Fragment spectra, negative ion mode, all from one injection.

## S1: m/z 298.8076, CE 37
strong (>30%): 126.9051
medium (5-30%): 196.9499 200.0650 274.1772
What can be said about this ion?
Reads as inorganic or metal-containing ion. Retention time: 919 s.

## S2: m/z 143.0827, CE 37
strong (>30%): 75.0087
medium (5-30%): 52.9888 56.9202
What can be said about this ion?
Ion formula probably C6H11N2O2-. Some main peaks are unassigned, so the spectrum may be mixed. The spectrum may be mixed. Retention time: 950 s.

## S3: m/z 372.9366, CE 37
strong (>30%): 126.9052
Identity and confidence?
Reads as inorganic or metal-containing ion. Retention time: 952 s.

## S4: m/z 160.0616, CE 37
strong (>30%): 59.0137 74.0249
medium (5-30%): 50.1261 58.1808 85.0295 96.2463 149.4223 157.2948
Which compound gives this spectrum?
Ion formula C6H10NO4-; adduct and structure open. Retention time: 969 s.
Fragment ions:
85.0295 = C4H5O2- (loss of C2H5NO2)
74.0249 = C2H4NO2- (loss of C4H6O2)
59.0137 = C2H3O2-

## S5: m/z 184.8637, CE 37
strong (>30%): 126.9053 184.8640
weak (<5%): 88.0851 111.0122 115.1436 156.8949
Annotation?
Reads as inorganic or metal-containing ion. Retention time: 982 s.

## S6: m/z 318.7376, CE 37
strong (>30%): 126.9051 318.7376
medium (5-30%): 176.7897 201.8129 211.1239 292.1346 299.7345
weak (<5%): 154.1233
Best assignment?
Reads as inorganic or metal-containing ion. Retention time: 991 s.

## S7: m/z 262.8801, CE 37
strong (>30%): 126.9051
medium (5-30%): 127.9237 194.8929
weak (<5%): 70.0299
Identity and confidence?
Reads as inorganic or metal-containing ion. Retention time: 996 s.

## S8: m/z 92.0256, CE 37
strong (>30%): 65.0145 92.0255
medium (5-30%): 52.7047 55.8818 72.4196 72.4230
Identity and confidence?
Ion formula C4H2N3-; adduct and structure open. May be an in-source fragment. Retention time: 998 s.
Fragment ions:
92.0255 = C4H2N3- (precursor)
65.0145 = C3HN2- (loss of HCN)

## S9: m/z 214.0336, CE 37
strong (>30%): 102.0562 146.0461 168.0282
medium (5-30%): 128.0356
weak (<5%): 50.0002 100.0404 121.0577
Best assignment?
Ion formula probably C6H9NNaO6-. Another ion of the same compound would help confirm this. Retention time: 1021 s.
Fragment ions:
168.0282 = C5H7NNaO4- (loss of CH2O2)
146.0461 = C5H8NO4- (loss of CHNaO2)
128.0356 = C5H6NO3- (loss of CH3NaO3)
102.0562 = C4H8NO2-

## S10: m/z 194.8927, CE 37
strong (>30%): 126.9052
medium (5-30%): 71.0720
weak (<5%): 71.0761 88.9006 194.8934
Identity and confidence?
Reads as inorganic or metal-containing ion. Retention time: 1025 s.

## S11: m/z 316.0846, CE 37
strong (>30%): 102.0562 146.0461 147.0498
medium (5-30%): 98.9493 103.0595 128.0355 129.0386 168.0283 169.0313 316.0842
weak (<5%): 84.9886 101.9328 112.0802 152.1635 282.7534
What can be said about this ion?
Unassigned. Retention time: 1028 s.

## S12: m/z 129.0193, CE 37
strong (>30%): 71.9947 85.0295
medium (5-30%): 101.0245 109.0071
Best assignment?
Likely formula C5H6O4 ([M-H]-, ion C5H5O4-). The spectrum may be mixed. Retention time: 1040 s.
Candidates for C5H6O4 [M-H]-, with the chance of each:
12% 3-(oxiran-2-yl)-3-oxopropanoic acid, O=C(O)CC(=O)C1CO1
9% 2-(4-oxooxetan-2-yl)acetic acid, O=C(O)CC1CC(=O)O1
8% Itaconic acid, C=C(CC(=O)O)C(=O)O
4% 3-acetyloxirane-2-carboxylic acid, CC(=O)C1OC1C(=O)O
67% other
Fragment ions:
101.0245 = C4H5O3- (loss of CO)
85.0295 = C4H5O2- (loss of CO2)

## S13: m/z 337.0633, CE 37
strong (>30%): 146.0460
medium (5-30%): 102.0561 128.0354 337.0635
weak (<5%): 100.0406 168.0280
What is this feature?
Candidate ion formulas, none certain: C9H13N4O10- (100% of fragment height). Retention time: 1049 s.

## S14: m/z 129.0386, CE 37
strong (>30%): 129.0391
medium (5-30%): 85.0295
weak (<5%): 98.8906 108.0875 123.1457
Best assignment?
Ion formula probably C5H6NO3-. The selected precursor is its M+1 isotope peak. Retention time: 1055 s.

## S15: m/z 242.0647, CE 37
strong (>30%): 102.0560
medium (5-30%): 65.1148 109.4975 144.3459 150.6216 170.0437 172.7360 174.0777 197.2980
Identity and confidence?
Likely formula C7H13NO4 ([M-H+HCOONa]-, ion C8H13NNaO6-). Likely class: Carboxylic acids and derivatives. Another ion of the same compound would help confirm this. Retention time: 1076 s.
Fragment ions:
174.0777 = C7H12NO4- (loss of CHNaO2)
170.0437 = C5H9NNaO4- (loss of C3H4O2)
102.0560 = C4H8NO2-

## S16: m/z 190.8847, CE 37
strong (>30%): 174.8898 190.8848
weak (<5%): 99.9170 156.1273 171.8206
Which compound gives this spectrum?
Reads as inorganic or metal-containing ion. Retention time: 1077 s.

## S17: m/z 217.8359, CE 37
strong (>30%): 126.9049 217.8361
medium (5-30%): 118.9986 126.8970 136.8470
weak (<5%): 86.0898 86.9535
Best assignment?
Reads as inorganic or metal-containing ion. Retention time: 1079 s.

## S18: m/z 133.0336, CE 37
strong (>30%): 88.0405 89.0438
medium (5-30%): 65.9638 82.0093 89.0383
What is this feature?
Ion formula C4H6NO4-; adduct and structure open. The selected precursor is its M+1 isotope peak. Retention time: 1083 s.

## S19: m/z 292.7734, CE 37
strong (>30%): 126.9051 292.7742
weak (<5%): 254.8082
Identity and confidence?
Reads as inorganic or metal-containing ion. Retention time: 1088 s.

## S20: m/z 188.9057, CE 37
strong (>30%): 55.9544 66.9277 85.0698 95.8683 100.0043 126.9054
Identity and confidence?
Reads as inorganic or metal-containing ion. Retention time: 1089 s.

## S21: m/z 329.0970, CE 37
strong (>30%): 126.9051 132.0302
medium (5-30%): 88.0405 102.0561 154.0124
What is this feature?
Unassigned. Retention time: 1090 s.

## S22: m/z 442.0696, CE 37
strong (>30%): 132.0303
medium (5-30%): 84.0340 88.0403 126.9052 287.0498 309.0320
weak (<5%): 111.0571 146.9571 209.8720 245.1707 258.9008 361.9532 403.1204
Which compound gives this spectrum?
Candidate ion formulas, none certain: C13H21N3O10PS- (59% of fragment height). Retention time: 1097 s.

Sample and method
Species: Mus musculus
Mass spectrometer: Thermo Q Exactive Plus Orbitrap
Run details: genotype: wild type; treatment: 5 mM glutamine resupply after glutamine-free medium; time: 60 min after glutamine; material: primary hepatocytes; chromatography: Other; HILICpak VT50 2D column (150 mm x 2.0 mm, 5 µm particle size, Shodex, Japan)
Study: GLS2KO vs WT mouse hepatocytes
Repository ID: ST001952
